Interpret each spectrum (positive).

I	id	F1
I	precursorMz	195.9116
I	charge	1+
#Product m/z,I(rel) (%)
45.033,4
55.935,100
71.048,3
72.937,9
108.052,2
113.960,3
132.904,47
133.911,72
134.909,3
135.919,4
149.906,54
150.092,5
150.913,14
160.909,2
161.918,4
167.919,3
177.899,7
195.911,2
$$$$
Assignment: Reads as inorganic or metal-containing ion. Retention 82.7 min.

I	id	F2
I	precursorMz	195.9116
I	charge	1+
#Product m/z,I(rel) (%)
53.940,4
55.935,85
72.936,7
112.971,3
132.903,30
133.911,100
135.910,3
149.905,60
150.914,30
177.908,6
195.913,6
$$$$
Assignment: Reads as inorganic or metal-containing ion. Retention 83.2 min.

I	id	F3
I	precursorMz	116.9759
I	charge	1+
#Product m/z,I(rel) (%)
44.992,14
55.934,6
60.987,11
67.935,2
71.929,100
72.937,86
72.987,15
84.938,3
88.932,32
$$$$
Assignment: Reads as inorganic or metal-containing ion. Retention 82.5 min.

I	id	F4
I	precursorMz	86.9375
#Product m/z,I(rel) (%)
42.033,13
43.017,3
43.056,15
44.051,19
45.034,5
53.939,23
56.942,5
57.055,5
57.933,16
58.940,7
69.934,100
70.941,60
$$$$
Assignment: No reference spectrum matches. No confident formula. Retention 83.8 min.

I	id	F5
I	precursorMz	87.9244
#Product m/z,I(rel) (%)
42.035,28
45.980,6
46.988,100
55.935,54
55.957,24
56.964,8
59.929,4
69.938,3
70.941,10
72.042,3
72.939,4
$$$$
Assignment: Reads as inorganic or metal-containing ion. Retention 82.6 min.

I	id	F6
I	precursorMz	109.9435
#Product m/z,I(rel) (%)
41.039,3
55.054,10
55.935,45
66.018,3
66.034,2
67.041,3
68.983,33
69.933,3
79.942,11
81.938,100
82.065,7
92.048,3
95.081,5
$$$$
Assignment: Reads as inorganic or metal-containing ion. Retention 83.7 min.

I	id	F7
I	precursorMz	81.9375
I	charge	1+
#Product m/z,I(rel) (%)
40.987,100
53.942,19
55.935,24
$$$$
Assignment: Reads as inorganic or metal-containing ion. This scan alone may not settle the call. Retention 83.8 min.

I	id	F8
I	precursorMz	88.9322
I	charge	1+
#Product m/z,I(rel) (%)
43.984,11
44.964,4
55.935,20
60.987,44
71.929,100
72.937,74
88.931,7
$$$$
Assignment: Reads as inorganic or metal-containing ion. Retention 83.5 min.

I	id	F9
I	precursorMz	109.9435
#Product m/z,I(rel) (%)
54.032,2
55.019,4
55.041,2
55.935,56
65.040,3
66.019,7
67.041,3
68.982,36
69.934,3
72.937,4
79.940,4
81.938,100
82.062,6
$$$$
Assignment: Reads as inorganic or metal-containing ion. Retention 83.0 min.

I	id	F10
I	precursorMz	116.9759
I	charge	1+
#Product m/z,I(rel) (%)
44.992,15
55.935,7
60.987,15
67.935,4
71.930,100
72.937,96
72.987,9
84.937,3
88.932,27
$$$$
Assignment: Reads as inorganic or metal-containing ion. Retention 83.6 min.

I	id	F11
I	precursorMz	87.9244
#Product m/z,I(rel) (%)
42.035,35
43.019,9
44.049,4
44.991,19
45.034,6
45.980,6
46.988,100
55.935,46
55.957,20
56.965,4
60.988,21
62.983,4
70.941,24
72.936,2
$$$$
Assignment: Reads as inorganic or metal-containing ion. Retention 83.1 min.

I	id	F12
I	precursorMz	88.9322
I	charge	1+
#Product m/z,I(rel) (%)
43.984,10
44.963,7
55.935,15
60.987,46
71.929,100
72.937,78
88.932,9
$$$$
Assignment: Reads as inorganic or metal-containing ion. Retention 82.9 min.

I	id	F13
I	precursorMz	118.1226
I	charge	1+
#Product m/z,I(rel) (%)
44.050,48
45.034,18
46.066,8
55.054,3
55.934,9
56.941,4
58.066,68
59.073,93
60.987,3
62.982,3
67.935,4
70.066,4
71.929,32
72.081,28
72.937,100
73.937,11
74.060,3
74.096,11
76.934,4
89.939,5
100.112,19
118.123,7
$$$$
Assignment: The ion is C6H16NO+. Class: Organonitrogen compounds. Retention 83.1 min.
Peak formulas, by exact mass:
m/z 44.050 C2H6N+ loss of C4H10O
m/z 45.034 C2H5O+ loss of C4H11N
m/z 46.066 C2H8N+ loss of C4H8O
m/z 58.066 C3H8N+ loss of C3H8O
m/z 72.081 C4H10N+ loss of C2H6O
m/z 74.096 C4H12N+ loss of C2H4O
m/z 100.112 C6H14N+ loss of H2O
m/z 118.123 C6H16NO+ precursor

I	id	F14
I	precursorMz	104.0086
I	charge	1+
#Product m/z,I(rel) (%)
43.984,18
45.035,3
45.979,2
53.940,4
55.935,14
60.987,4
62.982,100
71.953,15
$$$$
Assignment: Reads as inorganic or metal-containing ion. Retention 82.8 min.

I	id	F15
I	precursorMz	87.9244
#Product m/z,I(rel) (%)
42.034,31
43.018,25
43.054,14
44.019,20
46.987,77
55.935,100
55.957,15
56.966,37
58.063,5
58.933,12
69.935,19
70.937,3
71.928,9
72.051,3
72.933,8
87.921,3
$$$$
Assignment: Reads as inorganic or metal-containing ion. Retention 83.7 min.

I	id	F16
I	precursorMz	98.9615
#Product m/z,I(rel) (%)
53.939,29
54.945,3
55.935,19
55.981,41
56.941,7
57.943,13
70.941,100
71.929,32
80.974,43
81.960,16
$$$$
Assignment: Reads as inorganic or metal-containing ion. Retention 83.5 min.

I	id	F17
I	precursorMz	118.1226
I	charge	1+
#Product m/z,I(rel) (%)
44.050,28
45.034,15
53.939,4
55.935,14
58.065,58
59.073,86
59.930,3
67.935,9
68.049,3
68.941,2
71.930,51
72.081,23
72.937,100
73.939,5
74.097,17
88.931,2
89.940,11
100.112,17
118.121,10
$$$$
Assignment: The ion is C6H16NO+. Retention 83.7 min.
Peak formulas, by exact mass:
m/z 44.050 C2H6N+ loss of C4H10O
m/z 45.034 C2H5O+ loss of C4H11N
m/z 58.065 C3H8N+ loss of C3H8O
m/z 72.081 C4H10N+ loss of C2H6O
m/z 74.097 C4H12N+ loss of C2H4O
m/z 100.112 C6H14N+ loss of H2O
m/z 118.121 C6H16NO+ precursor

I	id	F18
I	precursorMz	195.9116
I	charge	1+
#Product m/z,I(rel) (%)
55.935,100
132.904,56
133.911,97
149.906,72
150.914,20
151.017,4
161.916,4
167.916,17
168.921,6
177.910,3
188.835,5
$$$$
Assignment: Reads as inorganic or metal-containing ion. Retention 83.9 min.

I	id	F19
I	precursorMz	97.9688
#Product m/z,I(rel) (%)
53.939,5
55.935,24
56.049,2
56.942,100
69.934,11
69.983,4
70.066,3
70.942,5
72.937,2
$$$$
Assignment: Reads as inorganic or metal-containing ion. Retention 82.7 min.

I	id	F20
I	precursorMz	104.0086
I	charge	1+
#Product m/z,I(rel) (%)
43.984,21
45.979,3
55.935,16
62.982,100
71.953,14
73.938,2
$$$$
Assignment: Reads as inorganic or metal-containing ion. Retention 83.4 min.

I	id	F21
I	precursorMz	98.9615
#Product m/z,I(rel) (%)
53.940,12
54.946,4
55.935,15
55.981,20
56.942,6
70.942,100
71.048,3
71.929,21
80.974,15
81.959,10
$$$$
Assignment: Reads as inorganic or metal-containing ion. Retention 82.8 min.

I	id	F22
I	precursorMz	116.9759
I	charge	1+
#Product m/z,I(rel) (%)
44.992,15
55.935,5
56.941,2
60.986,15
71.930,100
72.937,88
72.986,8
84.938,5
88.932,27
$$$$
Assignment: Reads as inorganic or metal-containing ion. Retention 83.1 min.

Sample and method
Source: Homo sapiens
Acquired on: 6545 Q-TOF LC/MS
Data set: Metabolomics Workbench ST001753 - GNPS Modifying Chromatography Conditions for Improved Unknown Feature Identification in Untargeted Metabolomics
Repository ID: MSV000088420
